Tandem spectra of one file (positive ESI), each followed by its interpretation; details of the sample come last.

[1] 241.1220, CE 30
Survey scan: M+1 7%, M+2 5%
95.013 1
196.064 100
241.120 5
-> Ion formula C8H21N2O4S+; adduct and structure open. This scan alone may not settle the call. (p = 0.92). tR 397 s.
Peaks: 196.064 C6H14NO4S+ | 241.120 precursor

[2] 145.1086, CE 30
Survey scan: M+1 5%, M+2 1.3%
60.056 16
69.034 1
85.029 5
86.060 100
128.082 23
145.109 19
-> [M+H]+ of C5H12N4O, probably 4-guanidinobutanamide, NC(=O)CCCN=C(N)N. (p = 0.82). tR 398 s.
Peaks: 86.060 C4H8NO+ (*CCCC(N)=O) | 128.082 C5H10N3O+ | 145.109 precursor
Ranked candidates for C5H12N4O [M+H]+: 4-guanidinobutanamide, NC(=O)CCCN=C(N)N (82%) | other (18%)

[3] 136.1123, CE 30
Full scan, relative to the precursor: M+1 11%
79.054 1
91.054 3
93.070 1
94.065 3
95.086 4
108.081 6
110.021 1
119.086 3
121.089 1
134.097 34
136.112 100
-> Ion formula C9H14N+; adduct and structure open. tR 394 s.

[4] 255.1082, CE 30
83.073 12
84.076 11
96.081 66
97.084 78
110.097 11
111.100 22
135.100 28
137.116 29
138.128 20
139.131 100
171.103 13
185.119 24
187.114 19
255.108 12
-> By mass alone: 96.081 C6H10N+. Formula: undetermined. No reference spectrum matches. tR 394 s.

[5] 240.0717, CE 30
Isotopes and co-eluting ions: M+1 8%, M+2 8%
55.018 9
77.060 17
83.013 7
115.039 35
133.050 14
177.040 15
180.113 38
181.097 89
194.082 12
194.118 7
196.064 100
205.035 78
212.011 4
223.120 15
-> Likely formula C7H10O8 ([M+NH4]+, ion C7H14NO8+). tR 399 s.

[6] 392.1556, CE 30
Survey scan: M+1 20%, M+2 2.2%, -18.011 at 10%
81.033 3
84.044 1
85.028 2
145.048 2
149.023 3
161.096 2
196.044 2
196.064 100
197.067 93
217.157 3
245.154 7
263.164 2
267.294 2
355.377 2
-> Ion formula probably C16H26NO10+. This spectrum alone may not be enough to confirm it. Some main peaks are unassigned, so the spectrum may be mixed. tR 399 s.

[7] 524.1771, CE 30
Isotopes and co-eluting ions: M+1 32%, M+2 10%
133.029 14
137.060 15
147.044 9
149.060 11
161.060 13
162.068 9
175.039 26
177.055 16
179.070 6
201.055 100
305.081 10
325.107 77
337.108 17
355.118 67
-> Tentatively Feruloylmalate(4-O-8)Coniferyl alcohol-2, COc1cc(C(O)C(CO)Oc2ccc(C=CC(=O)OC(CC(=O)O)C(=O)O)cc2OC)ccc1O (C24H26O12, [M+NH4]+). (p = 0.61). tR 395 s.
Peaks: 133.029 C8H5O2+ | 137.060 C8H9O2+ | 147.044 C9H7O2+ | 149.060 C9H9O2+ | 161.060 C10H9O2+ | 175.039 C10H7O3+ | 177.055 C10H9O3+ | 179.070 C10H11O3+ | 201.055 C12H9O3+ | 325.107 C19H17O5+ | 355.118 C20H19O6+
Ranked candidates for C24H26O12 [M+NH4]+: Feruloylmalate(4-O-8)Coniferyl alcohol-2, COc1cc(C(O)C(CO)Oc2ccc(C=CC(=O)OC(CC(=O)O)C(=O)O)cc2OC)ccc1O (61%) | other (39%)

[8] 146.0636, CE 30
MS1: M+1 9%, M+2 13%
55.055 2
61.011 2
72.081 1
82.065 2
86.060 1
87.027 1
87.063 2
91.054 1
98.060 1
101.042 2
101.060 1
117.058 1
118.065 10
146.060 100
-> Precursor loses CH3NO to 101.042, CH4S to 98.060. By mass alone: 98.060 C5H8NO+, 86.060 C4H8NO+, 82.065 C5H8N+, 72.081 C4H10N+, 55.055 C4H7+. Formula: undetermined. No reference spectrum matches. tR 398 s.

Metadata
Sample origin: Arabidopsis thaliana
MS platform: Thermo Q Exactive HF hybrid Orbitrap
Method: HILIC amide, positive mode
Material: plant tissue
Dataset: Arabidopsis Nit1 knockout metabolomics
